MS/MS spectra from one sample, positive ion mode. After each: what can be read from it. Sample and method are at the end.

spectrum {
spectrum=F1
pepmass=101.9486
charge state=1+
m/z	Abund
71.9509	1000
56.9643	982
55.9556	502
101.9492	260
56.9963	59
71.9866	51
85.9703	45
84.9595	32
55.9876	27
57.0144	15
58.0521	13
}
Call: Reads as inorganic or metal-containing ion. Estimated probability 0.80. Observed at 107 s.

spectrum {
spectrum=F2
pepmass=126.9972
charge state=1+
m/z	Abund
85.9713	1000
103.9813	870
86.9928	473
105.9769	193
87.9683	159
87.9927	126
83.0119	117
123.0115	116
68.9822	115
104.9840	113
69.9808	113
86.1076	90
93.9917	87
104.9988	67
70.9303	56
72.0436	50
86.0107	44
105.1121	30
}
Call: Reads as inorganic or metal-containing ion. Estimated probability 0.80. Observed at 108 s.

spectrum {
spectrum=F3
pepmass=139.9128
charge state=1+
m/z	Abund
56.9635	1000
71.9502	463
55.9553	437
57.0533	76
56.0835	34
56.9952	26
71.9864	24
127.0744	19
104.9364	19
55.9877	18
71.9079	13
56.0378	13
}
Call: Reads as inorganic or metal-containing ion. Estimated probability 0.80. Observed at 108 s.

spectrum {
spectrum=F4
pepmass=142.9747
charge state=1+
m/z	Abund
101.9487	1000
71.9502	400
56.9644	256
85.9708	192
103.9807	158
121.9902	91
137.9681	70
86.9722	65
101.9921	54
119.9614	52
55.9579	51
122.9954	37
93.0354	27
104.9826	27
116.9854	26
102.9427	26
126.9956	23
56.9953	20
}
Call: Reads as inorganic or metal-containing ion. Estimated probability 0.80. Observed at 110 s.

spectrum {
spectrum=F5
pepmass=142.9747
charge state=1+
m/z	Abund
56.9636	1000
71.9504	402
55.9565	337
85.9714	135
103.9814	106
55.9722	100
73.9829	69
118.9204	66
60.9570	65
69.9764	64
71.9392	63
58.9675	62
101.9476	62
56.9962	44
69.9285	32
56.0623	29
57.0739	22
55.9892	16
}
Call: Reads as inorganic or metal-containing ion. Estimated probability 0.80. Observed at 111 s.

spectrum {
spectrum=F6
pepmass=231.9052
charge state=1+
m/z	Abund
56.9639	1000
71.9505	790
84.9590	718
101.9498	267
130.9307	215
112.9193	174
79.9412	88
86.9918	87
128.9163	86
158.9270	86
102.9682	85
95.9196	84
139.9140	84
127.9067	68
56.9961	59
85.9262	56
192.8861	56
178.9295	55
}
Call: Reads as inorganic or metal-containing ion. Estimated probability 0.80. Observed at 112 s.

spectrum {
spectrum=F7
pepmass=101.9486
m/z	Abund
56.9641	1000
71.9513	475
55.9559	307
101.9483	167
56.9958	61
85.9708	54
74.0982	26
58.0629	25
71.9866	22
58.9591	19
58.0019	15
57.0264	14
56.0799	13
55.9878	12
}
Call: Reads as inorganic or metal-containing ion. Estimated probability 0.80. Observed at 114 s.

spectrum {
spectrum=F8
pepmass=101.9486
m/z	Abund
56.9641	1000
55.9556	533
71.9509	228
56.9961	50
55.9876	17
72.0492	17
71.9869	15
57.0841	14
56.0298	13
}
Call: Reads as inorganic or metal-containing ion. Estimated probability 0.80. Observed at 114 s.

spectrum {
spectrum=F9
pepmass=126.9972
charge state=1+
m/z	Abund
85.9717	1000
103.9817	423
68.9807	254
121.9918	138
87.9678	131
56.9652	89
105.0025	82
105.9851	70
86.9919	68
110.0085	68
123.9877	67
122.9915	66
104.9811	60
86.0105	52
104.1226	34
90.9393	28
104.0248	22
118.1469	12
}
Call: Reads as inorganic or metal-containing ion. Estimated probability 0.80. Observed at 114 s.

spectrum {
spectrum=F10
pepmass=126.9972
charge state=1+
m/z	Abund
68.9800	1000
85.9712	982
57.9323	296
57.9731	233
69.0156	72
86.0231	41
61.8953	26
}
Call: Reads as inorganic or metal-containing ion. Estimated probability 0.80. Observed at 114 s.

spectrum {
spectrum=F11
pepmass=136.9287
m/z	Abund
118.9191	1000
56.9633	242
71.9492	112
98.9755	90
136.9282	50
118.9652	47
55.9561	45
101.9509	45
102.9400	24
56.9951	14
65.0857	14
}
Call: Reads as inorganic or metal-containing ion. Estimated probability 0.80. Observed at 114 s.

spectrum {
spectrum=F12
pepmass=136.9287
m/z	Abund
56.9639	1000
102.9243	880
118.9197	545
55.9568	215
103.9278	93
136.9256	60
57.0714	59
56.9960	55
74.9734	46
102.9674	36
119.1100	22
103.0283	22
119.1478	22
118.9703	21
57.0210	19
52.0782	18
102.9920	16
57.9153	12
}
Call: Reads as inorganic or metal-containing ion. Estimated probability 0.80. Observed at 115 s.

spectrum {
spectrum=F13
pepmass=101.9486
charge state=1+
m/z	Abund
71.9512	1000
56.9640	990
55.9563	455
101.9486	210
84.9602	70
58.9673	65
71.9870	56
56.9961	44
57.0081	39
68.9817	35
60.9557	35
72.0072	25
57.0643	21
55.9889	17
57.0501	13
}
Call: Reads as inorganic or metal-containing ion. Estimated probability 0.80. Observed at 117 s.

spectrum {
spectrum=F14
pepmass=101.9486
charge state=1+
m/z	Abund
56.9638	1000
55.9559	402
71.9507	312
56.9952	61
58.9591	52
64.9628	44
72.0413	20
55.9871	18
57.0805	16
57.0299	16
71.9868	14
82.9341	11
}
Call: Reads as inorganic or metal-containing ion. Estimated probability 0.80. Observed at 117 s.

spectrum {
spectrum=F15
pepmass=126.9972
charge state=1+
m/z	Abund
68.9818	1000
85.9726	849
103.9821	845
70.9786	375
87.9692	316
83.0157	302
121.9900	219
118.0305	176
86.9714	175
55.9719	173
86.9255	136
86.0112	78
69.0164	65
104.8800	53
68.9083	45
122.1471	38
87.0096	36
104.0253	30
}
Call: Reads as inorganic or metal-containing ion. Estimated probability 0.80. Observed at 117 s.

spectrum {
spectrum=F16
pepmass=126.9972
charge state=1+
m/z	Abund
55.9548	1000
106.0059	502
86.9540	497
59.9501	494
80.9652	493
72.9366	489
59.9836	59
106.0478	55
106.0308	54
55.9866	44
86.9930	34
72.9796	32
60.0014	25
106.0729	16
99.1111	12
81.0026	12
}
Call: Reads as inorganic or metal-containing ion. A better scan would help confirm this. Estimated probability 0.77. Observed at 117 s.

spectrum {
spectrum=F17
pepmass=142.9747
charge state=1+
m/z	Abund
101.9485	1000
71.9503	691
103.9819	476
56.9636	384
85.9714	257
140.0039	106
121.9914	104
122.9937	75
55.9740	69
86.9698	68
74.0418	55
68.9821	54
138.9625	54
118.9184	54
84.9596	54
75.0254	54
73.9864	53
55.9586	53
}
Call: Reads as inorganic or metal-containing ion. Estimated probability 0.80. Observed at 117 s.

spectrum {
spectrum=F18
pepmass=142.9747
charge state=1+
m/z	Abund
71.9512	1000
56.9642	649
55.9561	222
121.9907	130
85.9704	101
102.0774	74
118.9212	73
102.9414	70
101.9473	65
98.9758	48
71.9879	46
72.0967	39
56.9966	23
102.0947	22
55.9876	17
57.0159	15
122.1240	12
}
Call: Reads as inorganic or metal-containing ion. Estimated probability 0.80. Observed at 118 s.

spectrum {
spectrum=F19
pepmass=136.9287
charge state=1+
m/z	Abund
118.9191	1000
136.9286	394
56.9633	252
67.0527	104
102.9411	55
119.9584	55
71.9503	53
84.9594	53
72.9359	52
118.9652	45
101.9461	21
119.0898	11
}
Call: Reads as inorganic or metal-containing ion. Estimated probability 0.80. Observed at 120 s.

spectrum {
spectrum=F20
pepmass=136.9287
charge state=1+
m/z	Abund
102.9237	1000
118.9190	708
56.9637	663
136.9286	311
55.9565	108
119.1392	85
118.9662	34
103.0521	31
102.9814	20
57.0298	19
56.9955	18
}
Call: Reads as inorganic or metal-containing ion. Estimated probability 0.80. Observed at 120 s.

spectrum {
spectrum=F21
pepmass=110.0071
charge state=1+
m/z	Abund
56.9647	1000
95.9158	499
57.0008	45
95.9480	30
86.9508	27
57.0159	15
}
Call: Reads as inorganic or metal-containing ion. Estimated probability 0.80. Observed at 121 s.

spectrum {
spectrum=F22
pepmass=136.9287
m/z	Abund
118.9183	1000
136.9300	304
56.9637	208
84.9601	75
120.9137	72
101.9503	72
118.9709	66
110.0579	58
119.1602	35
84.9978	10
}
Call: Reads as inorganic or metal-containing ion. A better scan would help confirm this. Estimated probability 0.75. Observed at 123 s.

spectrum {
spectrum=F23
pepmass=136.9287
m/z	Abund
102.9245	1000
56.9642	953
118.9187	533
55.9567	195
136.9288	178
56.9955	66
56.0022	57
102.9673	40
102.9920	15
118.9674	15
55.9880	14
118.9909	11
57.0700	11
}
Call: Reads as inorganic or metal-containing ion. Estimated probability 0.80. Observed at 124 s.

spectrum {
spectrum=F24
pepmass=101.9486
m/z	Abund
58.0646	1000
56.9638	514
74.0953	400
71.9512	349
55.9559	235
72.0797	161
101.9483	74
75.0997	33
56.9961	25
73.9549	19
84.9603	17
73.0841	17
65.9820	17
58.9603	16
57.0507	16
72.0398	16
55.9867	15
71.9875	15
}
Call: Probably not a sample metabolite as such: calcium adduct ion, CaNO3+. Estimated probability 0.53. Observed at 124 s.

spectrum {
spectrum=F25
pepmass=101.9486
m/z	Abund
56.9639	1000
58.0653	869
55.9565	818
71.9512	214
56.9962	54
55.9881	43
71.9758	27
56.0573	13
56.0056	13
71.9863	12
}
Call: Probably not a sample metabolite as such: calcium adduct ion, CaNO3+. Estimated probability 0.53. Observed at 124 s.

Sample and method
MS platform: 6520 Quadrupole Time-of-Flight LC/MS
Run type: blank
Title: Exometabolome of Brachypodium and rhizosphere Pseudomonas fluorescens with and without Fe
